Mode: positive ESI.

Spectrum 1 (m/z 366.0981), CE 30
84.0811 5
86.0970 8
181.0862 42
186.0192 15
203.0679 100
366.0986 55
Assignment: Likely formula C15H21NO6S ([M+Na]+, ion C15H21NNaO6S+). Another ion of the same compound would help confirm this. Estimated probability 0.84. RT = 9.7 min.
Peak formulas, by exact mass: 84.0811 = C5H10N+; 86.0970 = C5H12N+; 181.0862 = C10H13O3+ (loss of C5H8NNaO3S); 203.0679 = C10H12NaO3+ (loss of C5H9NO3S); 366.0986 = C15H21NNaO6S+ precursor

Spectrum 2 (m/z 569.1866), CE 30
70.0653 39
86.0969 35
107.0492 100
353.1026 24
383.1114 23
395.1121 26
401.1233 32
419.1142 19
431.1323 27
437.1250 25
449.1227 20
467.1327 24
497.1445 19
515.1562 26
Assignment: Precursor loses 3 H2O to 515.1562. Low-mass fragments fit 107.0492 C7H7O+, 86.0969 C5H12N+, 70.0653 C4H8N+. RT = 9.7 min

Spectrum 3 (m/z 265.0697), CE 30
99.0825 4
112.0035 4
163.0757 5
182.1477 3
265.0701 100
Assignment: Ion formula C12H10N4NaO2+; adduct and structure open. Another ion of the same compound would help confirm this. RT = 9.7 min

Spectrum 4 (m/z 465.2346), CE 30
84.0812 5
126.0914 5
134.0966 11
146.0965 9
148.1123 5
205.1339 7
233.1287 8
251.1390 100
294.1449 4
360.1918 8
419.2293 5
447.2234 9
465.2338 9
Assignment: Tentative formulas, best first: C22H33N4O7+ 0.87. The first would be C22H32N4O7 as [M+H]+. Assuming C22H33N4O7+: fragments: 447.2234 C22H31N4O6+, 419.2293 C21H31N4O5+, 360.1918 C19H26N3O4+, 294.1449 C14H20N3O4+, 251.1390 C13H19N2O3+, 233.1287 C13H17N2O2+, 205.1339 C12H17N2O+, 148.1123 C10H14N+, 146.0965 C10H12N+, 134.0966 C9H12N+, 126.0914 C7H12NO+, 84.0812 C5H10N+. RT = 9.7 min

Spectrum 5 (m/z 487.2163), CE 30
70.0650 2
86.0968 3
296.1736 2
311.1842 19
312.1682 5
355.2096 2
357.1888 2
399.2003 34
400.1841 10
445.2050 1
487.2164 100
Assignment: Tentative composition C22H32N4NaO7+. Estimated probability 0.58. RT = 9.7 min.
Peak formulas, by exact mass: 70.0650 = C4H8N+; 86.0968 = C5H12N+; 296.1736 = C16H23N3NaO+ (loss of C6H9NO6); 311.1842 = C16H24N4NaO+ (loss of C6H8O6); 312.1682 = C16H23N3NaO2+ (loss of C6H9NO5); 399.2003 = C19H28N4NaO4+ (loss of C3H4O3); 400.1841 = C19H27N3NaO5+ (loss of C3H5NO2); 445.2050 = C20H30N4NaO6+ (loss of C2H2O); 487.2164 = C22H32N4NaO7+ precursor

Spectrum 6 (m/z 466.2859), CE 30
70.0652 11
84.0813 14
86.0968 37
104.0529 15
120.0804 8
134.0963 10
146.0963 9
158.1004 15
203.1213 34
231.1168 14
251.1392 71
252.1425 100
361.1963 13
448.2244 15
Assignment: Low-mass fragments fit 146.0963 C10H12N+, 134.0963 C9H12N+, 120.0804 C8H10N+, 86.0968 C5H12N+, 84.0813 C5H10N+, 70.0652 C4H8N+. The spectrum may be mixed. RT = 9.7 min

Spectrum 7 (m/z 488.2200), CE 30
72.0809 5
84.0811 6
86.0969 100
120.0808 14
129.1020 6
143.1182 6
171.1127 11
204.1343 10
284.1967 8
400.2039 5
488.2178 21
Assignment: Low-mass fragments fit 171.1127 C8H15N2O2+, 143.1182 C7H15N2O+, 129.1020 C6H13N2O+, 120.0808 C8H10N+, 86.0969 C5H12N+, 84.0811 C5H10N+, 72.0809 C4H10N+. The spectrum may be mixed. RT = 9.7 min

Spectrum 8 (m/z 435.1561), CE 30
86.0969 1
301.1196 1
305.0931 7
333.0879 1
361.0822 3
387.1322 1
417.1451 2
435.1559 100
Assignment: Likely formula C19H28N2O6S ([M+Na]+, ion C19H28N2NaO6S+). Estimated probability 0.88. RT = 9.7 min.
Structure candidates for C19H28N2O6S [M+Na]+, most likely first: CC(C)(CO)C(O)C(=O)NCCC(=O)NCCSC(=O)C(O)c1ccccc1 (in silico): 17%; CC(C)(CO)C(O)C(=O)NCCC(=O)NCCSC(=O)Cc1ccc(O)cc1 (in silico): 5%; something else: 78%
Peak formulas, by exact mass: 86.0969 = C5H12N+; 301.1196 = C11H22N2NaO4S+ (loss of C8H6O2); 305.0931 = C13H18N2NaO3S+ (loss of C6H10O3); 333.0879 = C14H18N2NaO4S+ (loss of C5H10O2); 361.0822 = C15H18N2NaO5S+ (loss of C4H10O); 417.1451 = C19H26N2NaO5S+ (loss of H2O); 435.1559 = C19H28N2NaO6S+ precursor

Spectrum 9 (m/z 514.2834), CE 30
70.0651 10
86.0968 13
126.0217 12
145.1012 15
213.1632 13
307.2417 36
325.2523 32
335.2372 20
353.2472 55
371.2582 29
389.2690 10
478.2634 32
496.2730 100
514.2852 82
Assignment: [M+H]+ of C26H43NO7S; probably CC(CCC(=O)NCCS(=O)(=O)O)C1CCC2C3C(O)CC4CC(O)CCC4(C)C3CC(=O)C12C or a near isomer. Estimated probability 0.73. RT = 9.7 min.
Structure candidates for C26H43NO7S [M+H]+, most likely first: CC(CCC(=O)NCCS(=O)(=O)O)C1CCC2C3C(O)CC4CC(O)CCC4(C)C3CC(=O)C12C: 34%; something else: 66%
Peak formulas, by exact mass: 70.0651 = C4H8N+; 86.0968 = C5H12N+; 126.0217 = C2H8NO3S+; 145.1012 = C11H13+; 213.1632 = C16H21+; 307.2417 = C23H31+; 325.2523 = C23H33O+ (loss of C3H11NO6S); 335.2372 = C24H31O+ (loss of C2H13NO6S); 353.2472 = C24H33O2+ (loss of C2H11NO5S); 371.2582 = C24H35O3+ (loss of C2H9NO4S); 389.2690 = C24H37O4+ (loss of C2H7NO3S); 478.2634 = C26H40NO5S+ (loss of 2 H2O); 496.2730 = C26H42NO6S+ (loss of H2O); 514.2852 = C26H44NO7S+ precursor

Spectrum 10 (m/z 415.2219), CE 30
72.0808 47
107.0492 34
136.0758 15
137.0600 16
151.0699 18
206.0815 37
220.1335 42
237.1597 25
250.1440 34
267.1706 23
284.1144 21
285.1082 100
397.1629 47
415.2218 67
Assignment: Low-mass fragments fit 137.0600 C8H9O2+, 136.0758 C8H10NO+, 107.0492 C7H7O+, 72.0808 C4H10N+. The spectrum may be mixed. RT = 9.7 min

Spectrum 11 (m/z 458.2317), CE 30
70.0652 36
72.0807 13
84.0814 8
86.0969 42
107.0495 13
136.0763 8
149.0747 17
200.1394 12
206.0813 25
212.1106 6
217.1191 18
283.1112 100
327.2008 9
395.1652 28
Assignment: Tentative formulas, best first: C21H36N3O6S+ 0.26. Low-mass fragments fit 107.0495 C7H7O+, 86.0969 C5H12N+, 72.0807 C4H10N+, 70.0652 C4H8N+. RT = 9.7 min

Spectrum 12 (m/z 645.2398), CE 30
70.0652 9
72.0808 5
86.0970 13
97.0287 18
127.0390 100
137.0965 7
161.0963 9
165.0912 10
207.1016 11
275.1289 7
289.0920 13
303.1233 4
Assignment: Tentative formulas, best first: C30H37N4O12+ 0.13. Low-mass fragments fit 165.0912 C10H13O2+, 137.0965 C9H13O+, 127.0390 C6H7O3+, 97.0287 C5H5O2+, 86.0970 C5H12N+, 72.0808 C4H10N+, 70.0652 C4H8N+. RT = 9.8 min

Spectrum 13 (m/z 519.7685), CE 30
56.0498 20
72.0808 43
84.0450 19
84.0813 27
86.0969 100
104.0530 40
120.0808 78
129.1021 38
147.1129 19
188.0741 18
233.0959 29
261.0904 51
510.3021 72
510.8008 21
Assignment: Low-mass fragments fit 147.1129 C6H15N2O2+, 129.1021 C6H13N2O+, 120.0808 C8H10N+, 86.0969 C5H12N+, 84.0813 C5H10N+, 84.0450 C4H6NO+, 72.0808 C4H10N+, 56.0498 C3H6N+. The spectrum may be mixed. RT = 9.8 min

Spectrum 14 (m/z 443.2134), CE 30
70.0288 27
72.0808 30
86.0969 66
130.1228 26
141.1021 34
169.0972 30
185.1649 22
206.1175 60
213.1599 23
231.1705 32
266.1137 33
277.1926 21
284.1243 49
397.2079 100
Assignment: Tentative formulas, best first: C19H31N4O8+ 0.89. The first would be C19H30N4O8 as [M+H]+. Assuming C19H31N4O8+: fragment formulas: 397.2079 C18H29N4O6+, 284.1243 C12H18N3O5+, 266.1137 C12H16N3O4+, 231.1705 C11H23N2O3+, 213.1599 C11H21N2O2+, 206.1175 C12H16NO2+, 185.1649 C10H21N2O+, 169.0972 C8H13N2O2+, 141.1021 C7H13N2O+, 130.1228 C7H16NO+, 86.0969 C5H12N+, 72.0808 C4H10N+, 70.0288 C3H4NO+. Precursor loses CH2O2 to 397.2079. RT = 9.8 min

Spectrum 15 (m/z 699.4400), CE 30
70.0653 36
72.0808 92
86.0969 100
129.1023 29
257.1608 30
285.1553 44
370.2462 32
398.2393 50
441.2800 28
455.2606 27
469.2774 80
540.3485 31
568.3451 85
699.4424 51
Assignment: Low-mass fragments fit 129.1023 C6H13N2O+, 86.0969 C5H12N+, 72.0808 C4H10N+, 70.0653 C4H8N+. RT = 9.8 min

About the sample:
Instrument: Thermo Q Exactive Orbitrap
Sample metadata: run type: pooled QC; chromatography: Reversed phase; Thermo Hypersil GOLD aQ (100 x 2.1mm,1.9um); material: Feces
Title: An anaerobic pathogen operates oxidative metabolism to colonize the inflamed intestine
